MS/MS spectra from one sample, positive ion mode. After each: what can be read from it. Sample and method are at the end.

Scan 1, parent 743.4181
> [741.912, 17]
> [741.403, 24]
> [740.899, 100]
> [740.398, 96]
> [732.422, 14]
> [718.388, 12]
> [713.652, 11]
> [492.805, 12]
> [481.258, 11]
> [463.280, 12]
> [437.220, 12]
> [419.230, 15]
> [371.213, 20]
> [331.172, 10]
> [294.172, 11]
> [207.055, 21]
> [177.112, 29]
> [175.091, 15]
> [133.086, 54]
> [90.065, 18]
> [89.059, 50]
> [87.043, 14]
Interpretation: By mass alone: 89.059 C4H9O2+, 87.043 C4H7O2+. Eluted at 3.4 min.

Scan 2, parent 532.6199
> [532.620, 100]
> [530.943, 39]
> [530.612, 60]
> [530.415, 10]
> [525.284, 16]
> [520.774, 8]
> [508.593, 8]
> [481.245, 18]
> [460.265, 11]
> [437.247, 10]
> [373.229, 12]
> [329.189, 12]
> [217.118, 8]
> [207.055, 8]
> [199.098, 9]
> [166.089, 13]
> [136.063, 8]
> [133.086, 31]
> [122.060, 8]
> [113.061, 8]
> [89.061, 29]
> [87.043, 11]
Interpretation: By mass alone: 113.061 C6H9O2+, 89.061 C4H9O2+. Eluted at 3.5 min.

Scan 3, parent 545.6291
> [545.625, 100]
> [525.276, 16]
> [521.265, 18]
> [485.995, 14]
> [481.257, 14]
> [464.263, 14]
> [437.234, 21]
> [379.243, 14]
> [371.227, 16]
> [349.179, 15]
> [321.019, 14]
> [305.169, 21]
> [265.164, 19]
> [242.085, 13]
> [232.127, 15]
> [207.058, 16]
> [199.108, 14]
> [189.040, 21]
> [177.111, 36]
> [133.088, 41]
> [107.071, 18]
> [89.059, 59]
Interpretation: By mass alone: 107.071 C4H11O3+, 89.059 C4H9O2+. Eluted at 3.5 min.

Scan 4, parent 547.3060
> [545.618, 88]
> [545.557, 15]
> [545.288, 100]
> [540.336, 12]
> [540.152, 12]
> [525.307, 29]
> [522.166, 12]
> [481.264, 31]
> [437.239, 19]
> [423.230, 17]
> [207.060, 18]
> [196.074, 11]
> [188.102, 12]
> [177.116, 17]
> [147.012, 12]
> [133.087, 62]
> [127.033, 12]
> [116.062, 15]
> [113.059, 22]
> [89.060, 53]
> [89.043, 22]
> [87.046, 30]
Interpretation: Ion formula probably C26H47N2O8S+. The call may need more than this one scan. Eluted at 3.5 min.

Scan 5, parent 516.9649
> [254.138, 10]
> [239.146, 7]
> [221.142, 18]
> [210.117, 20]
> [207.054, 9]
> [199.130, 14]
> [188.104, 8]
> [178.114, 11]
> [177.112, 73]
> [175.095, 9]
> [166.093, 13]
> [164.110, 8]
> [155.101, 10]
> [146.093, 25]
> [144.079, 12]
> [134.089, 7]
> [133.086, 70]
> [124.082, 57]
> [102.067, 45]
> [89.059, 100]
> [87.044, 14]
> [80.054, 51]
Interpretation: By mass alone: 89.059 C4H9O2+, 87.044 C4H7O2+. Eluted at 4.2 min.

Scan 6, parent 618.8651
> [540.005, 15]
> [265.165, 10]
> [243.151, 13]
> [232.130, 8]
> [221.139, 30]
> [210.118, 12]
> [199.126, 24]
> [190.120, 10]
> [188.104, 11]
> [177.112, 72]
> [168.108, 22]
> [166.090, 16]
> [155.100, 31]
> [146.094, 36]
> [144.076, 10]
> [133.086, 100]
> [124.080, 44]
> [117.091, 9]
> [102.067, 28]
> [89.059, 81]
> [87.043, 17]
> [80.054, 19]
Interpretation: By mass alone: 144.076 C5H10N3O2+, 89.059 C4H9O2+, 87.043 C4H7O2+. Eluted at 4.3 min.

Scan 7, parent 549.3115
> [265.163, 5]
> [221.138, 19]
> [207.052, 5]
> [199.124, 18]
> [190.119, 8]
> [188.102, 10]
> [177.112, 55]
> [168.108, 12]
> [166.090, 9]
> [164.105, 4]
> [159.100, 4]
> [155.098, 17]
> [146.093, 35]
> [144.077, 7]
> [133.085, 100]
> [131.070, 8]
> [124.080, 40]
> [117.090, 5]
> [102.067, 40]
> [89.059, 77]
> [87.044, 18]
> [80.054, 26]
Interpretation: Ion formula probably C23H49O14+. Estimated probability 0.89. Eluted at 4.4 min.
Fragment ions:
87.044: C4H7O2+
89.059: C4H9O2+
131.070: C6H11O3+
133.085: C6H13O3+
159.100: C8H15O3+
177.112: C8H17O4+
221.138: C10H21O5+
265.163: C12H25O6+

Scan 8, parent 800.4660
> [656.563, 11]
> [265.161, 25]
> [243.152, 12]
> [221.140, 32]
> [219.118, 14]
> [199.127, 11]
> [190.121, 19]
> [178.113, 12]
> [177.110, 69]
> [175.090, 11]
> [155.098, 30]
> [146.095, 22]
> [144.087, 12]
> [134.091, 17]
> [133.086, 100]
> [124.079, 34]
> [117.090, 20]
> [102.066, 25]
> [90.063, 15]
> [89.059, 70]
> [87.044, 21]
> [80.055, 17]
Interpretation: By mass alone: 89.059 C4H9O2+, 87.044 C4H7O2+. Eluted at 4.4 min.

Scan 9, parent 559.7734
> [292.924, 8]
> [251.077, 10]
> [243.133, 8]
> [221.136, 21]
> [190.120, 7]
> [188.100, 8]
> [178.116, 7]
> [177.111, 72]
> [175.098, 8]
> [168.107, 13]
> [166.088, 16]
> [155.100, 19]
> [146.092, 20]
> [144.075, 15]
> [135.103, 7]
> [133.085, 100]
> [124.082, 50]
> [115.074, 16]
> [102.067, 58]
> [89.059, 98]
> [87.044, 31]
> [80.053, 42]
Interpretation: By mass alone: 146.092 C5H12N3O2+, 89.059 C4H9O2+, 87.044 C4H7O2+. Eluted at 4.4 min.

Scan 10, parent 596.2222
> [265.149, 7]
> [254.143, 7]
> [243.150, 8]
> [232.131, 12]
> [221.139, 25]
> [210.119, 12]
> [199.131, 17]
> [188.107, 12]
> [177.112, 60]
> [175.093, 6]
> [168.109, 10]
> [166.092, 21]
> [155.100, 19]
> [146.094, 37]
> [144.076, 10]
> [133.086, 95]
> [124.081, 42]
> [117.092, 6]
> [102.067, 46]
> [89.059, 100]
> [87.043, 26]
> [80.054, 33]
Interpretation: By mass alone: 144.076 C5H10N3O2+, 117.092 C6H13O2+, 89.059 C4H9O2+, 87.043 C4H7O2+. Eluted at 4.4 min.

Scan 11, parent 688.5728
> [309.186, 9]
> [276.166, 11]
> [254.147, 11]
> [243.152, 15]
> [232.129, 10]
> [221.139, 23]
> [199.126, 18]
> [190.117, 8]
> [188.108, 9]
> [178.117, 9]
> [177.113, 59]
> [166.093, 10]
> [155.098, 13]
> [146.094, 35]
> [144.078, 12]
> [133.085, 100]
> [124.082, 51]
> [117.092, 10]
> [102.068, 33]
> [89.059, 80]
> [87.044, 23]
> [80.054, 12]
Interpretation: By mass alone: 117.092 C6H13O2+, 89.059 C4H9O2+, 87.044 C4H7O2+. Eluted at 4.4 min.

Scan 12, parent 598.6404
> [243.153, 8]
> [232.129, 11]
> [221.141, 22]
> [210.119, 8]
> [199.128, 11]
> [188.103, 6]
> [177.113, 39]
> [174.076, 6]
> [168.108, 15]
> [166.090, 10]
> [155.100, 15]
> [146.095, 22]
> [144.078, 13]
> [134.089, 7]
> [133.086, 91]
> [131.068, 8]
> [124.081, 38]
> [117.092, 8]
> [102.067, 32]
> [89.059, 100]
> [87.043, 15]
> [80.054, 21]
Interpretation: By mass alone: 89.059 C4H9O2+, 87.043 C4H7O2+. Eluted at 4.4 min.

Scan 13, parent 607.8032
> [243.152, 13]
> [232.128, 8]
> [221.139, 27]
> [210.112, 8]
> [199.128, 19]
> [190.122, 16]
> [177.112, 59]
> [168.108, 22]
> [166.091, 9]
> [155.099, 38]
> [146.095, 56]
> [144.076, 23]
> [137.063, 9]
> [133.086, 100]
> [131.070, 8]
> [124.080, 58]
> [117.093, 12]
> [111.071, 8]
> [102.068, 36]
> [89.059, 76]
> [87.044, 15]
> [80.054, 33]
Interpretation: By mass alone: 89.059 C4H9O2+, 87.044 C4H7O2+. Eluted at 4.4 min.

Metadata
Organism: Homo sapiens
Mass spectrometer: impact
Run details: time: day 12; material: feces; extract: ethanol-water (9:1); clinical group: healthy; method: C18 reverse phase, ESI positive, Maxis Impact HD
Title: Malawi Legume Study
Tags: Stool, metabolomics
MassIVE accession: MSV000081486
